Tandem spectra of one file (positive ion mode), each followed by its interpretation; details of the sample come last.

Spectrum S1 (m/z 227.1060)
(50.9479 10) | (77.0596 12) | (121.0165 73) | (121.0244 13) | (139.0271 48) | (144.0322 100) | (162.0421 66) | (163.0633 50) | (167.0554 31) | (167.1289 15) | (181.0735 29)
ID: Unassigned. The spectrum may be mixed. It comes off at 0.1 min.

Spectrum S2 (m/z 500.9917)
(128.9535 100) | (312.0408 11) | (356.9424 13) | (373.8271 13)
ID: Likely inorganic or metal-containing ion. The spectrum may be mixed. It comes off at 0.4 min.

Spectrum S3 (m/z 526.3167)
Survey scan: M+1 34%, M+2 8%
(121.8441 67) | (135.0804 89) = C9H11O+ | (140.9182 72) | (209.1174 100) = C12H17O3+
ID: Tentative composition C31H44NO6+. It comes off at 2.7 min.

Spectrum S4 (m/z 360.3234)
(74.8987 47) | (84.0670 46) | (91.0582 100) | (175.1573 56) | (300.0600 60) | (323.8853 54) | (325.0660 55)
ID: Ion formula C22H43NNaO+; adduct and structure open. Another ion of the same compound would help confirm this. Much of the strong signal is not assigned to this ion. The spectrum may be mixed. It comes off at 2.3 min.

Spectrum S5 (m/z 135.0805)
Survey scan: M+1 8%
(51.9480 4) | (75.0450 6) | (76.9457 4) | (93.0374 19) | (95.0497 12) = C6H7O+ (loss of C3H4) | (107.0496 71) = C7H7O+ (loss of C2H4) | (107.0858 5) = C8H11+ (loss of CO) | (125.9679 4) | (126.8738 4) | (135.0805 100) = C9H11O+ precursor
ID: Ion formula C9H11O+; adduct and structure open. A better scan would help confirm this. It comes off at 4.7 min.

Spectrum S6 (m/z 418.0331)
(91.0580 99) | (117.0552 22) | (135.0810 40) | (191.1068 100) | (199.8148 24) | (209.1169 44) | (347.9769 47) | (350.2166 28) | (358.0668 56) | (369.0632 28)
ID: Not annotated. The spectrum may be mixed. It comes off at 2.0 min.

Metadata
Sample origin: Homo sapiens
Acquired on: Thermo Scientific Q Exactive Orbitrap
Material: cerebrospinal fluid
Treatment: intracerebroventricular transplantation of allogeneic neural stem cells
Method: lipidomics positive mode
Clinical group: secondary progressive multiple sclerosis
Time: run-in start (before transplantation)
Sample: time group: START
Data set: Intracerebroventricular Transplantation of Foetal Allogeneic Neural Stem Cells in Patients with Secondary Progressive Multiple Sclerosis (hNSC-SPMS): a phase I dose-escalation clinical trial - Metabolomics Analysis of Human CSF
